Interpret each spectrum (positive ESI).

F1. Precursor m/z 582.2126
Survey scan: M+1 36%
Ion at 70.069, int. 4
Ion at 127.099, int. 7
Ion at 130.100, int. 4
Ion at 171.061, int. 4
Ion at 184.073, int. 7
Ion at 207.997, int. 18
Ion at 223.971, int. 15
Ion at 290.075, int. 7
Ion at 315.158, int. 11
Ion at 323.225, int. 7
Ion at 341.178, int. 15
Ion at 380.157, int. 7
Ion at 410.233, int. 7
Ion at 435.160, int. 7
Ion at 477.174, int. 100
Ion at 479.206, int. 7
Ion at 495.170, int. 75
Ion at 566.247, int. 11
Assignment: Candidate ion formulas, none certain: C22H36N3O15+, score 0.16. Retention 3.6 min.

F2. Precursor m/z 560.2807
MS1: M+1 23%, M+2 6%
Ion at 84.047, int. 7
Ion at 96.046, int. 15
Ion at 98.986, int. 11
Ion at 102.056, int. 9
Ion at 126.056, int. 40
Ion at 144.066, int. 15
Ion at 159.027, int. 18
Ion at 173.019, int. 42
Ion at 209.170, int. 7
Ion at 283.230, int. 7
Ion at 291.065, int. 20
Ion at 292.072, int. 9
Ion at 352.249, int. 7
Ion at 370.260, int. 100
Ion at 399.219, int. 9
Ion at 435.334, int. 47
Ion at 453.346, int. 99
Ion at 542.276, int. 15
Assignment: Precursor loses H2O to 542.276. Low-mass fragments fit 102.056 C4H8NO2+. Retention 3.6 min.

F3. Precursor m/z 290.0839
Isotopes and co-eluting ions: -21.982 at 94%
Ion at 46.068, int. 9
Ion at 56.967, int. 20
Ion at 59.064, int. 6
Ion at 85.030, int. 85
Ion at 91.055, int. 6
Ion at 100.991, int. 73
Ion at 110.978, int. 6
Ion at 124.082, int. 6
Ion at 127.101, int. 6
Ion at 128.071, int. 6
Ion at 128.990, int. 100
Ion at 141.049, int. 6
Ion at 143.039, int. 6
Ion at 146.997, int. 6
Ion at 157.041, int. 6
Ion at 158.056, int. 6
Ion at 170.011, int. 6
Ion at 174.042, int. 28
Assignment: Ion formula C10H13N5NaO4+; adduct and structure open. Another ion of the same compound would help confirm this. Retention 3.6 min.

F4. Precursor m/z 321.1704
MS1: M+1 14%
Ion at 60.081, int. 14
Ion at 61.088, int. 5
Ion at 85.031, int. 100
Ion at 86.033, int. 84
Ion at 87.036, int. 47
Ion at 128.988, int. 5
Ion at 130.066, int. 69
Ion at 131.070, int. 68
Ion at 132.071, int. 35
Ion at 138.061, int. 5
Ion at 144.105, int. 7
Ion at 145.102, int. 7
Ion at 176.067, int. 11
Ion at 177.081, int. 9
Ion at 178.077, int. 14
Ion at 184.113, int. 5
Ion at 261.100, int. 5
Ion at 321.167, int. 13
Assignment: Best ion formula, uncertain: C17H23N2O4+. The selected precursor is its M+2 isotope peak. Retention 3.6 min.

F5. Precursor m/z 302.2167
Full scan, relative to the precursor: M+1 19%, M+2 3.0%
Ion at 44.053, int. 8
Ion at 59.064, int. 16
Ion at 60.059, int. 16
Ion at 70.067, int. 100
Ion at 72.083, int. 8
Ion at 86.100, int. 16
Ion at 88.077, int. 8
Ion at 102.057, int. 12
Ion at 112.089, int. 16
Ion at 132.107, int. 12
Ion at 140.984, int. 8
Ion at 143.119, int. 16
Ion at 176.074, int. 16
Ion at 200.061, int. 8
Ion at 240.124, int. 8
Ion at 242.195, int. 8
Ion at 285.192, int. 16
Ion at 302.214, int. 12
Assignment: Precursor loses NH3 to 285.192. Low-mass fragments fit 102.057 C4H8NO2+, 88.077 C4H10NO+, 72.083 C4H10N+, 70.067 C4H8N+. Possible markers: 70.067 (proline immonium). Retention 3.7 min.

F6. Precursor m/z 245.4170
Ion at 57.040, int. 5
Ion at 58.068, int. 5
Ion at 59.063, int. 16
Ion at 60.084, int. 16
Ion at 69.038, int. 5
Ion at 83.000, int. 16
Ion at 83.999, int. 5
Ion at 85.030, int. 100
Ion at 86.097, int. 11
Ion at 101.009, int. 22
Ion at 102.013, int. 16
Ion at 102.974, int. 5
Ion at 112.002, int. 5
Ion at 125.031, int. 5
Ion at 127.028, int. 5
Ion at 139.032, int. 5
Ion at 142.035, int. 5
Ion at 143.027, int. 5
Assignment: Not annotated. Retention 3.7 min.

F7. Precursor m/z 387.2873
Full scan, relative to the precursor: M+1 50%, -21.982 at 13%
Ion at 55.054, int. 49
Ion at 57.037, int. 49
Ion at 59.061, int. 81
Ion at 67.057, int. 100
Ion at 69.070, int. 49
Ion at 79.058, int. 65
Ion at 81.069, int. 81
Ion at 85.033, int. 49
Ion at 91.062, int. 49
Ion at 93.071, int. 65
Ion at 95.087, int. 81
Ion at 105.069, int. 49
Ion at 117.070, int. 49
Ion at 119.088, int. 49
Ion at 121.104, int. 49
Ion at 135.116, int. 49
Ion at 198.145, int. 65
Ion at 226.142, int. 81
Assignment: Low-mass fragments fit 95.087 C7H11+, 93.071 C7H9+, 69.070 C5H9+, 59.061 C2H7N2+, 55.054 C4H7+. Retention 3.7 min.

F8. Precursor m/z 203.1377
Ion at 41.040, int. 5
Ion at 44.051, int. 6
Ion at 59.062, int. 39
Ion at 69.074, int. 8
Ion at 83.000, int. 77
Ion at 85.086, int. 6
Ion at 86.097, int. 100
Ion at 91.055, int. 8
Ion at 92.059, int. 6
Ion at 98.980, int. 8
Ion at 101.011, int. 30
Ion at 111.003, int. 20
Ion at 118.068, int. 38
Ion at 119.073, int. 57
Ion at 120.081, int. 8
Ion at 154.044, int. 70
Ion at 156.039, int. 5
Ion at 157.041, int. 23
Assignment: Best ion formula, uncertain: C9H19N2O3+. The call may need more than this one scan. (p = 0.78). Retention 3.7 min.
Assigned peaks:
  m/z 41.040 C3H5+
  m/z 44.051 C2H6N+
  m/z 59.062 C2H7N2+
  m/z 86.097 C5H12N+
  m/z 91.055 C7H7+
  m/z 118.068 C8H8N+ (CH11NO3 lost)
  m/z 120.081 C8H10N+ (CH9NO3 lost)
Possible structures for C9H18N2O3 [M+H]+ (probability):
  0.17 Ala-Ile, CCC(C)C(NC(=O)C(C)N)C(=O)O
  0.03 Ala-Leu, CC(C)CC(NC(=O)C(C)N)C(=O)O
  0.80 other

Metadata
Organism or sample type: Haliotis discus hannai
Acquired on: ABI Sciex 5600 TripleTOF
Sample metadata: acclimation: 30 °C for 62 days; material: hepatopancreas; treatment: 31 °C acute heat for 3 hours; method: positive ion mode, HILIC; chromatography: HILIC; Acquity UPLC BEH Amide (100 x 2.1mm, 1.7µm); heat exposure: group H exposure to 31°C for 3hours
Data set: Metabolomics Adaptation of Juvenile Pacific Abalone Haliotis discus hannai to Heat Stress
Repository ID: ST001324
